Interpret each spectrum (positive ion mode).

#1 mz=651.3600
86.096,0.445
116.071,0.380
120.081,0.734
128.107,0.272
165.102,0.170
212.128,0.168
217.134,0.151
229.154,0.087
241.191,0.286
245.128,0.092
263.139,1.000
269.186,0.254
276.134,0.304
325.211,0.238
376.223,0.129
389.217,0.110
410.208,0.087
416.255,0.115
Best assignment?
Best ion formula, uncertain: C32H51N4O10+. This scan alone may not settle the call. Elutes at 196 s.
Peaks: 416.255: C23H34N3O4+ | 376.223: C20H30N3O4+ | 325.211: C17H29N2O4+ | 276.134: C14H18N3O3+ | 269.186: C14H25N2O3+ | 263.139: C14H19N2O3+ | 245.128: C14H17N2O2+ | 241.191: C13H25N2O2+ | 229.154: C11H21N2O3+ | 217.134: C13H17N2O+ | 212.128: C11H18NO3+ | 165.102: C9H13N2O+ | 128.107: C7H14NO+ | 120.081: C8H10N+ | 116.071: C5H10NO2+ | 86.096: C5H12N+

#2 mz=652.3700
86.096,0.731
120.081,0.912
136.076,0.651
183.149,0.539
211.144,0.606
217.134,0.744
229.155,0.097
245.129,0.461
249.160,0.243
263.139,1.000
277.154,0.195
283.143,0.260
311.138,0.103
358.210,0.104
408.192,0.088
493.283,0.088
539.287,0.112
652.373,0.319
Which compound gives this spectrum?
C35H50N5O7+; most likely C35H49N5O7 as [M+H]+. No structure assigned. Elutes at 198 s.
Ranked candidates for C35H49N5O7 [M+H]+: CC(C)CC(NC(=O)C(N)Cc1ccc(O)cc1)C(=O)NC(CC(C)C)C(=O)N1CCCC1C(=O)NC(Cc1ccccc1)C(=O)O (in silico) (0.05) | CCC(C)C(NC(=O)C(N)Cc1ccc(O)cc1)C(=O)NC(CC(C)C)C(=O)N1CCCC1C(=O)NC(Cc1ccccc1)C(=O)O (in silico) (0.04) | CCC(C)C(NC(=O)C(N)Cc1ccc(O)cc1)C(=O)NC(C(=O)N1CCCC1C(=O)NC(Cc1ccccc1)C(=O)O)C(C)CC (in silico) (0.03) | other (0.88)
Peaks: 652.373: precursor | 408.192: C23H26N3O4+ | 311.138: C18H19N2O3+ | 283.143: C17H19N2O2+ | 277.154: C15H21N2O3+ | 263.139: C14H19N2O3+ | 249.160: C14H21N2O2+ | 245.129: C14H17N2O2+ | 229.155: C11H21N2O3+ | 217.134: C13H17N2O+ | 211.144: C11H19N2O2+ | 183.149: C10H19N2O+ | 136.076: C8H10NO+ | 120.081: C8H10N+ | 86.096: C5H12N+

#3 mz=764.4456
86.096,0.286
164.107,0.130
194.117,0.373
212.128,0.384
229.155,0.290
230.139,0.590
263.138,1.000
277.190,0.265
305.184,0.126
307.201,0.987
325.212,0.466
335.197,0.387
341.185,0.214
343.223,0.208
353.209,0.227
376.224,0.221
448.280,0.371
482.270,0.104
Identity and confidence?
By mass alone: 86.096 C5H12N+. Commonly read as 86.096 (leucine or isoleucine immonium), though other structures fit. Elutes at 198 s.

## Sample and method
Species: Zea mays
MS platform: Q-Exactive
Preparation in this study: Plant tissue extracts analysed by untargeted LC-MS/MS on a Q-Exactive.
Sample: treatment: uninoculated control; material: seed; time: time point T3
Title: Corn Time Laps II
